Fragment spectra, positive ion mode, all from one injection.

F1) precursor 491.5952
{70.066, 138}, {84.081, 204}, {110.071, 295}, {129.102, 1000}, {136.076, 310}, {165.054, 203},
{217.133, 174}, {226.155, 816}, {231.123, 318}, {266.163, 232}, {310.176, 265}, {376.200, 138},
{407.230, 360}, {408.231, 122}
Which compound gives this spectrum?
Low-mass fragments fit 136.076 C8H10NO+, 110.071 C5H8N3+, 84.081 C5H10N+, 70.066 C4H8N+. No confident formula. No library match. It comes off at 197 s.

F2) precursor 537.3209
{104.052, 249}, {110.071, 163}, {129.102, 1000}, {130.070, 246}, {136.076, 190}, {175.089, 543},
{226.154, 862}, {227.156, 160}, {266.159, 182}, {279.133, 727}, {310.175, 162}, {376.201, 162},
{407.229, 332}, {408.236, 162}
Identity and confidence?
Low-mass fragments fit 136.076 C8H10NO+, 110.071 C5H8N3+. No confident formula. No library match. It comes off at 200 s.

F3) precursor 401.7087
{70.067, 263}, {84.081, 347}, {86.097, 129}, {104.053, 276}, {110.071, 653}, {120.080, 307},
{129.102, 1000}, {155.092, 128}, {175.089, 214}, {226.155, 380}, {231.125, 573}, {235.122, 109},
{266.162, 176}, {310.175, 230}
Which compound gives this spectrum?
Low-mass fragments fit 155.092 C6H11N4O+, 120.080 C8H10N+, 86.097 C5H12N+, 84.081 C5H10N+. No confident formula. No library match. It comes off at 201 s.

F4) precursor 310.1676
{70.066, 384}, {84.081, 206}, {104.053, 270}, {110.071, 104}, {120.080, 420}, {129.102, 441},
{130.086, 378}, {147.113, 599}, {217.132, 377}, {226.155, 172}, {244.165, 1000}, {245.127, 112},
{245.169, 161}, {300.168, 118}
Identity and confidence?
Low-mass fragments fit 120.080 C8H10N+, 84.081 C5H10N+, 70.066 C4H8N+. No confident formula. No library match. It comes off at 203 s.

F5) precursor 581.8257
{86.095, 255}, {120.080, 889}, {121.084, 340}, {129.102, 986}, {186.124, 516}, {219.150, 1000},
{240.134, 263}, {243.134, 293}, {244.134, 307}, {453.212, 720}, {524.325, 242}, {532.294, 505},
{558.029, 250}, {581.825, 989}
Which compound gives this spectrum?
Low-mass fragments fit 129.102 C6H13N2O+, 120.080 C8H10N+. No confident formula. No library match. It comes off at 205 s.

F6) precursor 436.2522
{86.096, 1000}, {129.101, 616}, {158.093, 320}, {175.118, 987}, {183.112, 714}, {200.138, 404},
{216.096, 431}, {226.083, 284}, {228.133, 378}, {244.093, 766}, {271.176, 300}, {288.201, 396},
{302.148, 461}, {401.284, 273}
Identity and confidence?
Low-mass fragments fit 86.096 C5H12N+. No confident formula. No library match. It comes off at 211 s.

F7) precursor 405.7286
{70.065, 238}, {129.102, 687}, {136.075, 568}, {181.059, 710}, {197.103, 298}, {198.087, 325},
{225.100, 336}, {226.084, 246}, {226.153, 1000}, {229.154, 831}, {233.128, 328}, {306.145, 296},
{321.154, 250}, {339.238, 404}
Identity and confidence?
Low-mass fragments fit 70.065 C4H8N+. No confident formula. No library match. It comes off at 221 s.

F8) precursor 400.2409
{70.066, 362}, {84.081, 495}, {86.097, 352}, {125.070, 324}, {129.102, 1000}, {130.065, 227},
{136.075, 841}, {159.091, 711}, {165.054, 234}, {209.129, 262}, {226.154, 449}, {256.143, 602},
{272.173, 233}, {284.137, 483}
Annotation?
Low-mass fragments fit 159.091 C10H11N2+, 130.065 C9H8N+, 86.097 C5H12N+, 84.081 C5H10N+, 70.066 C4H8N+. No confident formula. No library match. It comes off at 224 s.

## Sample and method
Source given for the study: food fermentation metagenome
Mass spectrometer: maXis
Preparation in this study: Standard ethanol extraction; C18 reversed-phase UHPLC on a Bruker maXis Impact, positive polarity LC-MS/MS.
Method: C18 RP-UHPLC, positive, maXis Impact
Extract: ethanol
Food category: Cheese_NFS
Material: gouda cheese
Project: GFOP - Food - Plate7 cheese
